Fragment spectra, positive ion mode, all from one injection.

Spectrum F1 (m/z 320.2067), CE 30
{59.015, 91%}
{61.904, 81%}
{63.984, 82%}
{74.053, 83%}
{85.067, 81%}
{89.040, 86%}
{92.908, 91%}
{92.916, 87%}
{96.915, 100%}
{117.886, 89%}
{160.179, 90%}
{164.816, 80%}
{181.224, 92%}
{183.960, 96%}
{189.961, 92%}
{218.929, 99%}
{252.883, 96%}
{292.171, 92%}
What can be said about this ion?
Best ion formula, uncertain: C15H30NO6+. Another ion of the same compound would help confirm this. Some main peaks are unassigned, so the spectrum may be mixed. Eluted at 15.4 min.

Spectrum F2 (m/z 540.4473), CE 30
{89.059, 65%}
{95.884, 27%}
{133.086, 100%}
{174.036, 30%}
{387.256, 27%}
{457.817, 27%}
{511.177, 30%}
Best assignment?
[M+NH4]+ of C28H58O8; a weak lead is CCCCCCCCCCCCCCOCCOCCOCCOCCOCCOCCOCCO or something close to it. Class: Organooxygen compounds. A better scan would help confirm this. Eluted at 15.4 min.
Chance of each structure for C28H58O8 [M+NH4]+: 0.53 CCCCCCCCCCCCCCOCCOCCOCCOCCOCCOCCOCCO | 0.47 not listed

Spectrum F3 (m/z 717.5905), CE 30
{83.086, 4%}
{95.085, 5%} (C7H11+)
{97.101, 5%} (C7H13+)
{107.086, 3%}
{121.101, 4%} (C9H13+)
{250.253, 62%} (C17H32N+)
{350.341, 27%} (C23H44NO+)
{558.561, 100%} (C38H72NO+ loss of C2H10NO5P)
{559.563, 16%}
{576.571, 87%} (C38H74NO2+ loss of C2H8NO4P)
{577.578, 9%}
{656.545, 5%}
Annotation?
Likely the lipid PE-Cer 38:1;O2 (C40H81N2O6P, [M+H]+). Eluted at 15.4 min.

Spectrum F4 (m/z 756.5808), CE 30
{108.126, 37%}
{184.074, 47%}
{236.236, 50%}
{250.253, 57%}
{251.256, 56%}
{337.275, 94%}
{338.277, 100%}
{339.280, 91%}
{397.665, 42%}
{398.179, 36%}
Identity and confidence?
Best ion formula, uncertain: C43H81NO7P+. The selected precursor is its M+2 isotope peak. Eluted at 15.4 min.

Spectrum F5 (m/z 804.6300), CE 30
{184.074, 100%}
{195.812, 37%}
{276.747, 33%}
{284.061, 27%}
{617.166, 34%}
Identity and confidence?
Best ion formula, uncertain: C44H88N2O8P+. The selected precursor is its M+1 isotope peak. Eluted at 15.4 min.

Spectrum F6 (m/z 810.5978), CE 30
{86.096, 20%} (C5H12N+)
{146.982, 45%} (C2H5NaO4P+)
{184.073, 13%}
{605.552, 3%}
{606.554, 9%}
{627.532, 6%}
{628.561, 100%} (C39H75NNaO3+ loss of C5H11O5P)
{629.566, 11%}
{643.571, 4%}
{751.523, 2%}
{752.553, 77%} (C41H80NNaO7P+ loss of C3H6O)
{753.559, 8%}
Which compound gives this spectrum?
Best ion formula, uncertain: C44H86NNaO8P+. A better scan would help confirm this. Eluted at 15.4 min.

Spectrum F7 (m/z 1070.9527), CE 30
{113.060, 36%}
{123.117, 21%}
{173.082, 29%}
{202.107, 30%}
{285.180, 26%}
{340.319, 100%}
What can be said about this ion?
Small ions: 173.082 C9H9N4+, 123.117 C9H15+, 113.060 C6H9O2+. No confident formula. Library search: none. Eluted at 15.4 min.

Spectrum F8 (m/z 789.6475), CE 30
{86.096, 3%}
{184.073, 100%} (C5H15NO4P+)
{185.076, 4%}
What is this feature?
Best ion formula, uncertain: C44H90N2O7P+. Eluted at 15.4 min.

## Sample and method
Organism: Caenorhabditis elegans
MS platform: Thermo Orbitrap ID-X Tribrid
Study design: Lipidomics of C. elegans comparing wild type, osm-8 null mutants and osm-8; ptr-23 double mutants grown under isotonic conditions. The study asks how skin-expressed osm-8 and ptr-23 alter lysosomal lipids such as BMP.
This injection: medium: NGM plates with OP50, 51 mM NaCl; material: whole worms (day 1 adults); method: positive mode lipidomics, C18; time: day 1 adult; genotype: wild type
Dataset: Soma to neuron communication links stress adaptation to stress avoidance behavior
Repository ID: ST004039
